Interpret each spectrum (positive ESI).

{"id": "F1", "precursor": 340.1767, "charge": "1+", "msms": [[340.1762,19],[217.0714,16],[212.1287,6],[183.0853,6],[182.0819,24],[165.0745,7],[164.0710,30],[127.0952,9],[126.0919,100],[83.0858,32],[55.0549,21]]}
Tentative composition C17H26NO6+. A better scan would help confirm this. tR 191 s.
Peaks:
55.0549 C4H7+
83.0858 C6H11+
126.0919 C7H12NO+
164.0710 C9H10NO2+
182.0819 C9H12NO3+
212.1287 C11H18NO3+
217.0714 C9H13O6+
340.1762 C17H26NO6+ (precursor)

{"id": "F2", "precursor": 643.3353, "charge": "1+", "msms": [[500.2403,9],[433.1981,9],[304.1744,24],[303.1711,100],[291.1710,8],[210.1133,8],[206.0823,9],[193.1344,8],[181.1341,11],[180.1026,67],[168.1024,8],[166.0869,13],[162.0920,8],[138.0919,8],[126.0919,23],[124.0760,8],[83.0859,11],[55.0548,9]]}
Small ions: 168.1024 C9H14NO2+, 166.0869 C9H12NO2+, 138.0919 C8H12NO+, 126.0919 C7H12NO+, 124.0760 C7H10NO+, 83.0859 C6H11+, 55.0548 C4H7+. Formula candidates: C33H47N4O9+ (score 0.12, explains 97%). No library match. tR 214 s.

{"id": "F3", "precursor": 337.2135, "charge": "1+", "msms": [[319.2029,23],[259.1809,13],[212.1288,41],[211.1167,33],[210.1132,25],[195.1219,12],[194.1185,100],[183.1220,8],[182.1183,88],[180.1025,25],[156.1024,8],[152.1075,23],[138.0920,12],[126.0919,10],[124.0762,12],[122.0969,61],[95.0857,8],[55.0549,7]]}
Likely formula C18H28N2O4 ([M+H]+, ion C18H29N2O4+). A better scan would help confirm this. tR 203 s.
Peaks:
55.0549 C4H7+
95.0857 C7H11+
122.0969 C8H12N+
124.0762 C7H10NO+
126.0919 C7H12NO+
138.0920 C8H12NO+
152.1075 C9H14NO+
156.1024 C8H14NO2+
180.1025 C10H14NO2+
182.1183 C10H16NO2+
194.1185 C11H16NO2+
210.1132 C11H16NO3+
212.1288 C11H18NO3+
259.1809 C16H23N2O+ (loss of C2H6O3)
319.2029 C18H27N2O3+ (loss of H2O)

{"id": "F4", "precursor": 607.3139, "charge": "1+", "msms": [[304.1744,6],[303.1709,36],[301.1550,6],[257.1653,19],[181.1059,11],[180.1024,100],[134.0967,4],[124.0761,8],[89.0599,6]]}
Tentative composition C33H43N4O7+. tR 207 s.
Peaks:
124.0761 C7H10NO+
134.0967 C9H12N+
180.1024 C10H14NO2+
257.1653 C16H21N2O+
301.1550 C17H21N2O3+
303.1709 C17H23N2O3+

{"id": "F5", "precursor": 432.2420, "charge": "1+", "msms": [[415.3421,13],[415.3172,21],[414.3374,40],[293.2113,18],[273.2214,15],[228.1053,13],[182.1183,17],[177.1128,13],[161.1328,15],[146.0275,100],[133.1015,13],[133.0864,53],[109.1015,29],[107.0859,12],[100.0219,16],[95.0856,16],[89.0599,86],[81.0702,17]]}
Likely formula C21H37NO6S ([M+H]+, ion C21H38NO6S+). A better scan would help confirm this. tR 232 s.
Peaks:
81.0702 C6H9+
95.0856 C7H11+
100.0219 C4H6NS+
107.0859 C8H11+
109.1015 C8H13+
133.1015 C10H13+
146.0275 C5H8NO2S+
161.1328 C12H17+
182.1183 C10H16NO2+
228.1053 C11H18NO2S+
273.2214 C19H29O+
293.2113 C18H29O3+

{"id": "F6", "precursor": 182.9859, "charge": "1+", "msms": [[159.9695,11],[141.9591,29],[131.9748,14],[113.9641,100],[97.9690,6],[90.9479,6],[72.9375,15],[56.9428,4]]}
Likely inorganic or metal-containing ion. tR 231 s.

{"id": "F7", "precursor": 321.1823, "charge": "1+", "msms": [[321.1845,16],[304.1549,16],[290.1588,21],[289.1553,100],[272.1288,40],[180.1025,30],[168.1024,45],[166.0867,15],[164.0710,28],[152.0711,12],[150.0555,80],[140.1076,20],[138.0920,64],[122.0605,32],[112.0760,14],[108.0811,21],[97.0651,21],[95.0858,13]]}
Tentative composition C17H25N2O4+. This ion alone may not settle the call. tR 214 s.
Peaks:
95.0858 C7H11+
97.0651 C6H9O+
108.0811 C7H10N+
112.0760 C6H10NO+
122.0605 C7H8NO+
138.0920 C8H12NO+
140.1076 C8H14NO+
150.0555 C8H8NO2+
152.0711 C8H10NO2+
164.0710 C9H10NO2+
166.0867 C9H12NO2+
168.1024 C9H14NO2+
180.1025 C10H14NO2+
272.1288 C16H18NO3+ (loss of CH7NO)
289.1553 C16H21N2O3+ (loss of CH4O)
304.1549 C17H22NO4+ (loss of NH3)
321.1845 C17H25N2O4+ (precursor)

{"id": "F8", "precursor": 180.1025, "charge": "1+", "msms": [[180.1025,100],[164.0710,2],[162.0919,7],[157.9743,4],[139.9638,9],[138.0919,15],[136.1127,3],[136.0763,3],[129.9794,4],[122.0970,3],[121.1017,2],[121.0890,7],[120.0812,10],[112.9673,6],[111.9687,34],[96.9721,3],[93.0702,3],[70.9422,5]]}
Composition C10H14NO2+; not identified further. May be an in-source fragment. tR 198 s.

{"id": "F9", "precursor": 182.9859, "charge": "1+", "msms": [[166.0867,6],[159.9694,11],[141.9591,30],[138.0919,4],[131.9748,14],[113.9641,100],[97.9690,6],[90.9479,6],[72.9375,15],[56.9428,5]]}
Likely inorganic or metal-containing ion. tR 180 s.

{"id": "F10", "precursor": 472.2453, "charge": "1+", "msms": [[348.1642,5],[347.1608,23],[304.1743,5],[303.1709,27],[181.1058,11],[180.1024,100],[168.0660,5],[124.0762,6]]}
Formula candidates: C25H34N3O6+ (score 0.50, explains 87%). The first would be C25H33N3O6 as [M+H]+. If C25H34N3O6+: assigned ions: 347.1608 C18H23N2O5+, 303.1709 C17H23N2O3+, 180.1024 C10H14NO2+, 168.0660 C8H10NO3+, 124.0762 C7H10NO+. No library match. tR 201 s.

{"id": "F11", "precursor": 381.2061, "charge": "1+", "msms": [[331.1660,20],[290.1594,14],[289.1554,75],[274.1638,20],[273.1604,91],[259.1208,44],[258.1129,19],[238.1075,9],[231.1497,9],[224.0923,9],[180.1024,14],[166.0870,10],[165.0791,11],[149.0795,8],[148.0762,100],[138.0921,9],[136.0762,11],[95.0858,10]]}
Small ions: 166.0870 C9H12NO2+, 138.0921 C8H12NO+, 136.0762 C8H10NO+, 95.0858 C7H11+. Formula candidates: C19H30ClN4O2+ (score 0.08, explains 71%). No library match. tR 215 s.

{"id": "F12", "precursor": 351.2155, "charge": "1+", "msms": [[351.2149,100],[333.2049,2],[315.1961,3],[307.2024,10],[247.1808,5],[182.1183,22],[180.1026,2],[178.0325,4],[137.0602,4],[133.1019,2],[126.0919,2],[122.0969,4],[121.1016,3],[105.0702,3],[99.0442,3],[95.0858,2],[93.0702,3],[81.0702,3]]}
Tentative composition C18H32NaO5+. This ion alone may not settle the call. tR 222 s.

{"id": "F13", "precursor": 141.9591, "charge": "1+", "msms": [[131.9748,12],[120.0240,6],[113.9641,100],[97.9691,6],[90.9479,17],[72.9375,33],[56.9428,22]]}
Likely inorganic or metal-containing ion. tR 199 s.

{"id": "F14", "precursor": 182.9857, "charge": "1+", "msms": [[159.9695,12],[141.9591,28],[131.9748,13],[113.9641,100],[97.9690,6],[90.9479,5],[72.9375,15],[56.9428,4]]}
Likely inorganic or metal-containing ion. tR 207 s.

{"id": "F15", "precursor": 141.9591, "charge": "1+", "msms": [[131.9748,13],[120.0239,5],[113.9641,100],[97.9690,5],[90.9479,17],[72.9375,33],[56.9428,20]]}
Likely inorganic or metal-containing ion. tR 230 s.

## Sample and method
Organism: Homo sapiens
MS platform: Q Exactive
Preparation in this study: Feces extracted with methanol-water (1:1), sulfadimethoxine internal standard; reverse phase C18 LC, Q Exactive, electrospray positive mode.
Study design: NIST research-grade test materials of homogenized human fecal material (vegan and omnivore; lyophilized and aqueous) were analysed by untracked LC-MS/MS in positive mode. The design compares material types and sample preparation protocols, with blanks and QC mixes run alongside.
Material form: lyophilized
Material: feces
Method: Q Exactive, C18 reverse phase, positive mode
Extract: methanol-water (1:1)
Treatment: vegan diet
Project: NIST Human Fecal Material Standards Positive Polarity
